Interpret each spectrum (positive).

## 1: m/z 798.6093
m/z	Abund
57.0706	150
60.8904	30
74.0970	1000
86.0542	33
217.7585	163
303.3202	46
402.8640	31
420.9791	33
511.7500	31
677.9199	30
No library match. No confident formula. By mass alone: 74.0970 C4H12N+, 57.0706 C4H9+. Observed at 886 s.

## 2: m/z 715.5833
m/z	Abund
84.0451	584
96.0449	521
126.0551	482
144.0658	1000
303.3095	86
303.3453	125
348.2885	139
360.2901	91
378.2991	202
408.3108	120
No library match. Candidate ion formulas, none certain: C40H79N2O8+ (score 0.56, explains 82%). If C40H79N2O8+: peaks explained: 360.2901 C23H38NO2+, 144.0658 C6H10NO3+, 126.0551 C6H8NO2+, 96.0449 C5H6NO+, 84.0451 C4H6NO+. Observed at 904 s.

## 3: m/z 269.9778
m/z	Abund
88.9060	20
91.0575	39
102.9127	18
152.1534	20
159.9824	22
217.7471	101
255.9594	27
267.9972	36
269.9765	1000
Reads as inorganic or metal-containing ion. Estimated probability 0.65. Observed at 1078 s.

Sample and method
Source given for the study: Cyanobacteria
MS platform: Q Exactive HF
Preparation in this study: Shaking flask cultures centrifuged; supernatant extracted by SPE, cell pellet extracted with 80% methanol; Q Exactive HF non-targeted LC-MS/MS.
Sample metadata: setting: shaking flask culture; extract: 80% methanol; material: cell pellet
Project: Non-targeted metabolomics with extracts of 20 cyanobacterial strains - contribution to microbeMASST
